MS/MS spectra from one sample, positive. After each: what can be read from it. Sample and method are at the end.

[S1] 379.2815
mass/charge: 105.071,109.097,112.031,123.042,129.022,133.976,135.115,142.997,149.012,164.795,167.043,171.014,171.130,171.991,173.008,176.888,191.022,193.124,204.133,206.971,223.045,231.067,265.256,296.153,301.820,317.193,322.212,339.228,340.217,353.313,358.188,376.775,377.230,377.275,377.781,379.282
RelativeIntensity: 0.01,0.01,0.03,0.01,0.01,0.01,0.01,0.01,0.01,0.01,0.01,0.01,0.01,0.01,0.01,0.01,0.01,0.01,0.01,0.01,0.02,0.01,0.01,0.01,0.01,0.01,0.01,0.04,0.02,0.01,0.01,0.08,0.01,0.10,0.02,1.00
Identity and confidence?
Composition C21H40NaO4+; not identified further. Another ion of the same compound would help confirm this. Elutes at 9.4 min.

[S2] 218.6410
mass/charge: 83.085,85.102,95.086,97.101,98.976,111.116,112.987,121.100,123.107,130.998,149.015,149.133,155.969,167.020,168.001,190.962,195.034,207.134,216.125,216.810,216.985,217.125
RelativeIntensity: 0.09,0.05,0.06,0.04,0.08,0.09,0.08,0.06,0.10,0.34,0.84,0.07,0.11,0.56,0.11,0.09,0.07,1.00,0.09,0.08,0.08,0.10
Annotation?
No confident formula. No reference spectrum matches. Elutes at 9.5 min.

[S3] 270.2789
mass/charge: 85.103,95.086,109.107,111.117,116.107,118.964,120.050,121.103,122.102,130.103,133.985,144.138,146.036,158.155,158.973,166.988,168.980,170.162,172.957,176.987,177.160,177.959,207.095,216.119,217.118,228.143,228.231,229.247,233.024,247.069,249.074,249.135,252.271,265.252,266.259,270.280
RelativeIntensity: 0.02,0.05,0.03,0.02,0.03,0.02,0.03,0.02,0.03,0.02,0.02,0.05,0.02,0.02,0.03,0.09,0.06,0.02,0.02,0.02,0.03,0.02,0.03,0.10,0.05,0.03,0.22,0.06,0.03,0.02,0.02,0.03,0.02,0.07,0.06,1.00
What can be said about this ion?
Composition C17H36NO+; not identified further. Elutes at 9.5 min.

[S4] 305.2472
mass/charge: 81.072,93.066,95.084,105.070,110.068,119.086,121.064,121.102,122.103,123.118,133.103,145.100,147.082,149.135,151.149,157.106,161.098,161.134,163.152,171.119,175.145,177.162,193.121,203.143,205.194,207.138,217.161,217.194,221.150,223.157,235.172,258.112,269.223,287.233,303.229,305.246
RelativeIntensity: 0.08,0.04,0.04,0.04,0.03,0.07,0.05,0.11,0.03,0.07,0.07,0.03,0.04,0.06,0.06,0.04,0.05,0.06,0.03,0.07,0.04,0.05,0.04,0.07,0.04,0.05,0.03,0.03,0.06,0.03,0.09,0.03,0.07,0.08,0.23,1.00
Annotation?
Composition C20H33O2+; not identified further. Elutes at 9.5 min.

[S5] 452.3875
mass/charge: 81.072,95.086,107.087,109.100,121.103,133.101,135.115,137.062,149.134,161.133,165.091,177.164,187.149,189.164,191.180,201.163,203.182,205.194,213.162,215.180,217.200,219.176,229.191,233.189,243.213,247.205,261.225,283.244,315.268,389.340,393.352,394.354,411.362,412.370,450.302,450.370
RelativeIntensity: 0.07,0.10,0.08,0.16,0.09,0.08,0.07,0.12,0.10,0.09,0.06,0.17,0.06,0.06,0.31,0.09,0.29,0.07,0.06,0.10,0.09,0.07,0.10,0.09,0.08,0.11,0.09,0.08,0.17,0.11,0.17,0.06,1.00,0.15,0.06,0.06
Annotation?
Fragments with one fitting formula: 133.101 C10H13+, 95.086 C7H11+. Tentative formulas, best first: C31H50NO+ 0.39. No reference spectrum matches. Elutes at 9.5 min.

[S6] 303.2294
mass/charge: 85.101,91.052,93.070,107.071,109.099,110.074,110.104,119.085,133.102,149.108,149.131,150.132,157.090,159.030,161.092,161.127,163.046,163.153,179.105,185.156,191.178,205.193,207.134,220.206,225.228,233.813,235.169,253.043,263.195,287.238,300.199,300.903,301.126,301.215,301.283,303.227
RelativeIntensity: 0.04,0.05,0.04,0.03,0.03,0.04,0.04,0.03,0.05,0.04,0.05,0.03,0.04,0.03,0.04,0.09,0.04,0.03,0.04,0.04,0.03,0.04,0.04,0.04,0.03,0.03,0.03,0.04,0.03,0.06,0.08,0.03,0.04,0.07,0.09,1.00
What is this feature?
Composition C18H32NaO2+; not identified further. Another ion of the same compound would help confirm this. Elutes at 9.6 min.

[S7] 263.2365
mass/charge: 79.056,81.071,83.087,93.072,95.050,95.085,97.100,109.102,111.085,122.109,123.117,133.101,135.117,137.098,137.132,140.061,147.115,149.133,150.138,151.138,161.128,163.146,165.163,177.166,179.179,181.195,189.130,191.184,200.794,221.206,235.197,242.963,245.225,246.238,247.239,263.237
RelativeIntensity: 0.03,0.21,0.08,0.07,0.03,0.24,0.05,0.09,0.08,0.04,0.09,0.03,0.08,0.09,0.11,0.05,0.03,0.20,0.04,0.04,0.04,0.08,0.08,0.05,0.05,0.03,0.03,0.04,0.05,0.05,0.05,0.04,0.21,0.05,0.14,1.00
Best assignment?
Composition C18H31O+; not identified further. May be an in-source fragment. Elutes at 9.6 min.

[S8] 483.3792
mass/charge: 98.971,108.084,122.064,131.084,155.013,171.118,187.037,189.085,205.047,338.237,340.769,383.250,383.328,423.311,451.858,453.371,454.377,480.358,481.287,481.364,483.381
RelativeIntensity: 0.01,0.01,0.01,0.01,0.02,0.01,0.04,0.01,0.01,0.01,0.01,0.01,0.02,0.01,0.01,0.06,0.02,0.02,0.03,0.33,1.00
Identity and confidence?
Best ion formula, uncertain: C30H52NaO3+. This scan alone may not settle the call. Elutes at 9.6 min.

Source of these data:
MS platform: maXis
Preparation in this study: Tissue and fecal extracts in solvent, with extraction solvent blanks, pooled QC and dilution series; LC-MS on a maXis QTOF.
Run details: run type: pooled QC
Dataset: CalTech murine model autism study
Tags: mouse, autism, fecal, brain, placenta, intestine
